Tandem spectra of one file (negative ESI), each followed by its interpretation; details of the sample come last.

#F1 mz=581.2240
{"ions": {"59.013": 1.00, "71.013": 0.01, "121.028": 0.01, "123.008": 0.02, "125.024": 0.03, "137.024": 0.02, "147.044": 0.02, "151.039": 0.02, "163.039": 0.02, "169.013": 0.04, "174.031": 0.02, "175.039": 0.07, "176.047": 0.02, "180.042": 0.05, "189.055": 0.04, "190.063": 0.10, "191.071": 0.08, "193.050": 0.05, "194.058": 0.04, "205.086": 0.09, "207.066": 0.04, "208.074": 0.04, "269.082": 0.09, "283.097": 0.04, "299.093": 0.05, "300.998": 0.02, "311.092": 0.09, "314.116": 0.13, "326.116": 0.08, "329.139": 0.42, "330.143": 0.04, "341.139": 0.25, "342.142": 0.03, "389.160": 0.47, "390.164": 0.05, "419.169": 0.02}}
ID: C28H37O13-; most likely C28H38O13 as [M-H]-. No structure assigned. (p = 0.90). Energy setting: 27.5.
Annotated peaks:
  169.013: C7H5O5-
  175.039: C10H7O3-
  191.071: C11H11O3-
  193.050: C10H9O4-
  205.086: C12H13O3-
  207.066: C11H11O4-
  269.082: C16H13O4-
  299.093: C17H15O5-
  311.092: C18H15O5-
  314.116: C18H18O5-•
  329.139: C19H21O5-
  341.139: C20H21O5-
  389.160: C21H25O7-

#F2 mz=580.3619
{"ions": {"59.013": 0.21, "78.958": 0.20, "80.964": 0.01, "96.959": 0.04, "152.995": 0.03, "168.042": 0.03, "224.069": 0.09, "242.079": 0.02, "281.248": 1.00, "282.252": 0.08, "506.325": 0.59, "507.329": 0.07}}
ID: Tentatively the lipid LPC 18:1 (C26H52NO7P, [M+CH3COO]-). (p = 0.58). Energy setting: 27.5.
Annotated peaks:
  224.069: C7H15NO5P-
  281.248: C18H33O2-
  506.325: C25H49NO7P-

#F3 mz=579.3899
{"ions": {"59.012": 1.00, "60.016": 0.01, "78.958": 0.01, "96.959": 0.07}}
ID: Tentative composition C33H55O8-. Energy setting: 27.5.

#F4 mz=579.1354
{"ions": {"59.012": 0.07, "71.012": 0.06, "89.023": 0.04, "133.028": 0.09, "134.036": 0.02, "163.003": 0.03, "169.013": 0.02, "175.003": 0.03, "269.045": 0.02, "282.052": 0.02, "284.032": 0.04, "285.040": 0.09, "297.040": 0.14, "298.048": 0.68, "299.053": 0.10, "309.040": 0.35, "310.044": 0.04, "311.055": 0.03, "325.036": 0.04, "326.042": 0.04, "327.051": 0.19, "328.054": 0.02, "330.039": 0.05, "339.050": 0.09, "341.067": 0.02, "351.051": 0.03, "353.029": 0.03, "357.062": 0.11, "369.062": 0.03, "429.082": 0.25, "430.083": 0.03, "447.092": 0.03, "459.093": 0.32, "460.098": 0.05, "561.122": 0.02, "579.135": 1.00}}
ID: [M-H]- of C26H28O15; a weak lead is O=c1cc(-c2ccc(O)c(O)c2)oc2cc(O)c(C3OC(CO)C(O)C(O)C3OC3OC(CO)C(O)C3O)c(O)c12 or something close to it. Likely class: Flavonoids. (p = 0.52). Energy setting: 27.5.
Annotated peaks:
  285.040: C15H9O6-
  297.040: C16H9O6-
  298.048: C16H10O6-•
  309.040: C17H9O6-
  311.055: C17H11O6-
  325.036: C17H9O7-
  327.051: C17H11O7-
  339.050: C18H11O7-
  357.062: C18H13O8-
  369.062: C19H13O8-
  429.082: C21H17O10-
  459.093: C22H19O11-
  579.135: precursor

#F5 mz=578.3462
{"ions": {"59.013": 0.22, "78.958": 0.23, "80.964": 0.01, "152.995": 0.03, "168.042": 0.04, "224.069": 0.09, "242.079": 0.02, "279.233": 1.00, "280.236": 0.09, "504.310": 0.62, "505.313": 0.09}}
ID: Tentatively the lipid LPC 18:2 (C26H50NO7P, [M+CH3COO]-). (p = 0.50). Energy setting: 27.5.
Annotated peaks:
  224.069: C7H15NO5P-
  279.233: C18H31O2-
  504.310: C25H47NO7P-

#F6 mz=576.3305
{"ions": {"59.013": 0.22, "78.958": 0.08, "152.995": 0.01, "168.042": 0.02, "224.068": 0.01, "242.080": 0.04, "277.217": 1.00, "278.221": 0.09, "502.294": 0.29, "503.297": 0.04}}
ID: C28H51NO9P-; most likely C26H48NO7P as [M+CH3COO]-. No structure assigned. Likely class: Glycerophospholipids. (p = 0.85). Energy setting: 27.5.
Annotated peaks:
  277.217: C18H29O2-
  502.294: C25H45NO7P-

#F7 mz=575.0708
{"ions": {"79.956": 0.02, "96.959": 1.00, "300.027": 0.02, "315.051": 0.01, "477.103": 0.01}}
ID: Reads as inorganic or metal-containing ion. (p = 0.80). Energy setting: 27.5.

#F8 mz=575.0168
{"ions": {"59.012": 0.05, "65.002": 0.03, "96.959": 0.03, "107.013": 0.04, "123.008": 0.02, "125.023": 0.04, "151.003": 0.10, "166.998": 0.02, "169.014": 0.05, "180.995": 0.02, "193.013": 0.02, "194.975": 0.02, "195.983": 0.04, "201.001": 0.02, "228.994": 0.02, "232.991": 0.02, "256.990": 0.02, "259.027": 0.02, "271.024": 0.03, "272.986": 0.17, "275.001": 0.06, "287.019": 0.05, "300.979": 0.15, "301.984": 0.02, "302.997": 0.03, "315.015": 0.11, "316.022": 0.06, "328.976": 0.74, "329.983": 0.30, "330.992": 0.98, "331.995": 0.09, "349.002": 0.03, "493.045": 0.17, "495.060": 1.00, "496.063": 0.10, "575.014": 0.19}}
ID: Tentative composition C21H19O15S2-. (p = 0.53). Energy setting: 27.5.
Annotated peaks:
  275.001: C13H7O5S-
  493.045: C21H17O12S-
  495.060: C21H19O12S-
  575.014: precursor

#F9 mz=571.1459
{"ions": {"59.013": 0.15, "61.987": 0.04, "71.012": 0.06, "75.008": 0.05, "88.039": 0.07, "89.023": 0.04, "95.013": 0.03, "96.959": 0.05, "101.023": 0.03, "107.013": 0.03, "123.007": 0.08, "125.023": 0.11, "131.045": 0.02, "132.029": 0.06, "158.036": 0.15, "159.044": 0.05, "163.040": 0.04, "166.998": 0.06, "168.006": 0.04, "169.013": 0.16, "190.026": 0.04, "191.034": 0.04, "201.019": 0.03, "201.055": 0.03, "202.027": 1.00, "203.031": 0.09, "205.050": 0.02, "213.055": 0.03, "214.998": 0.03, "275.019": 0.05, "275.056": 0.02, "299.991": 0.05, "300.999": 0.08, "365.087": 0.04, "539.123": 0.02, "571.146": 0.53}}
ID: Tentative composition C28H27O13-. (p = 0.80). Energy setting: 27.5.
Annotated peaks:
  158.036: C10H6O2-•
  159.044: C10H7O2-
  163.040: C9H7O3-
  169.013: C7H5O5-
  202.027: C11H6O4-•
  275.019: C13H7O7-
  571.146: precursor

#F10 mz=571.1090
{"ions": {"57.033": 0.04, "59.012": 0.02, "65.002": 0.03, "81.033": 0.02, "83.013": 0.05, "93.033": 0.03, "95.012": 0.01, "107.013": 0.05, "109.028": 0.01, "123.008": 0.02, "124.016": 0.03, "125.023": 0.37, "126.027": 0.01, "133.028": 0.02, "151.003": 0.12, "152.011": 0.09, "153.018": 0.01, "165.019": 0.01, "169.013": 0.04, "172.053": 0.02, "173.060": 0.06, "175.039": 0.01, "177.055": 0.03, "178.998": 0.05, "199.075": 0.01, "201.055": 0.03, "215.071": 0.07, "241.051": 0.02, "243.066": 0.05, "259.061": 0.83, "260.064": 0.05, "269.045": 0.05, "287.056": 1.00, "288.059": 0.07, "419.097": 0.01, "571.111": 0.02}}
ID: Tentative composition C27H23O14-. (p = 0.80). Energy setting: 27.5.
Annotated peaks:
  215.071: C13H11O3-
  243.066: C14H11O4-
  259.061: C14H11O5-
  269.045: C15H9O5-
  287.056: C15H11O6-
  571.111: precursor

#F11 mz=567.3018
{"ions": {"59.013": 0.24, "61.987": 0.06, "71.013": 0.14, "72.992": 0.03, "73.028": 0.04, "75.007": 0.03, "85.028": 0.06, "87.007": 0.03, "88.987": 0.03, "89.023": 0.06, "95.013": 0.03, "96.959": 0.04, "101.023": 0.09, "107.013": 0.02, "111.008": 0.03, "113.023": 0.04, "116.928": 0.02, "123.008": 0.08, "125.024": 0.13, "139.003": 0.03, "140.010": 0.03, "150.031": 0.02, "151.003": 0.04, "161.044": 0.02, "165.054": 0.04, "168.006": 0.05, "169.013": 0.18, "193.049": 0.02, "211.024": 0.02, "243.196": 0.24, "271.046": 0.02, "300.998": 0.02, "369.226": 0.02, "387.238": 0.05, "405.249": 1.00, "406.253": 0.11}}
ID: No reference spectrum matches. No formula scored well. Precursor loses C6H10O5 to 405.249, C12H20O10 to 243.196. Energy setting: 27.5.

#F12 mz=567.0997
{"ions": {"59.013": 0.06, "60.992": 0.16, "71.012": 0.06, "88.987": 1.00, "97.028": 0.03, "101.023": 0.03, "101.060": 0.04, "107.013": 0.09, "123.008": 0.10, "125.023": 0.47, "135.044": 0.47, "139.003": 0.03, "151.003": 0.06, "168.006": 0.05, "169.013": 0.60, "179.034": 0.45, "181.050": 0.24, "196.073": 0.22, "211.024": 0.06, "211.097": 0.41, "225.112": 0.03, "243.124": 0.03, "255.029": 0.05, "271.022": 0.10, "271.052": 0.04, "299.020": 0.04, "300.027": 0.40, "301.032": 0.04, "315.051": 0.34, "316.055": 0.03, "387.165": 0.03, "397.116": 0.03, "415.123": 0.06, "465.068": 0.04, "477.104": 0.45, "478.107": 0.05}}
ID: Tentative composition C24H23O16-. (p = 0.66). Energy setting: 27.5.
Annotated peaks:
  169.013: C7H5O5-
  179.034: C9H7O4-
  181.050: C9H9O4-
  196.073: C10H12O4-•
  211.024: C9H7O6-
  211.097: C11H15O4-
  300.027: C15H8O7-•
  315.051: C16H11O7-
  477.104: C22H21O12-

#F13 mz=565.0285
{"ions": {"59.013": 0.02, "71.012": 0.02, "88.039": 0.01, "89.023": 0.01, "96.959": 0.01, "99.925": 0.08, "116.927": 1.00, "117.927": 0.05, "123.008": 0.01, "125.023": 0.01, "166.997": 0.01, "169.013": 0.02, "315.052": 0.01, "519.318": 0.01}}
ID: Reads as inorganic or metal-containing ion. (p = 0.80). Energy setting: 27.5.

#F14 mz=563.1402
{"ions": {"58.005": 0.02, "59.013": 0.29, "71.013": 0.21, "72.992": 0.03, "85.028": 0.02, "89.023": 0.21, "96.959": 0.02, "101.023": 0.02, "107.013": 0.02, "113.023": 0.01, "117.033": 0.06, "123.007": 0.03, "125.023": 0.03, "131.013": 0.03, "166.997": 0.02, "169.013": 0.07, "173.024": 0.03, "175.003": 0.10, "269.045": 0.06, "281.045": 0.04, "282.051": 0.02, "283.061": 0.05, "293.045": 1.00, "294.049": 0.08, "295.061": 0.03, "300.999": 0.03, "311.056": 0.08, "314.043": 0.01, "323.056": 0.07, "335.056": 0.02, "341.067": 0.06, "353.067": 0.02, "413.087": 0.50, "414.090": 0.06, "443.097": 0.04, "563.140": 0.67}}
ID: [M-H]- of C26H28O14; a weak lead is O=c1cc(-c2ccc(O)cc2)oc2c(C3OC(CO)C(O)C(O)C3OC3OCC(O)C(O)C3O)c(O)cc(O)c12 or something close to it. Likely class: Flavonoids. (p = 0.52). Energy setting: 27.5.
Annotated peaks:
  269.045: C15H9O5-
  281.045: C16H9O5-
  283.061: C16H11O5-
  293.045: C17H9O5-
  311.056: C17H11O6-
  323.056: C18H11O6-
  341.067: C18H13O7-
  413.087: C21H17O9-
  563.140: precursor
Structure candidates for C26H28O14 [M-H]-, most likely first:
  O=c1cc(-c2ccc(O)cc2)oc2c(C3OC(CO)C(O)C(O)C3OC3OCC(O)C(O)C3O)c(O)cc(O)c12 0.10
  Isovitexin 2''-O-arabinoside, O=c1cc(-c2ccc(O)cc2)oc2cc(O)c(C3OC(CO)C(O)C(O)C3OC3OCC(O)C(O)C3O)c(O)c12 0.06
  none of these 0.84

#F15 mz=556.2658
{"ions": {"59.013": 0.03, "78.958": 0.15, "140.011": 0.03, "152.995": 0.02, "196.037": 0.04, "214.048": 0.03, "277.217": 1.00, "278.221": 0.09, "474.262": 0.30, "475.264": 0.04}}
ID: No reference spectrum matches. Tentative formulas, best first: C29H38N3O8- (82% of fragment height). Energy setting: 27.5.
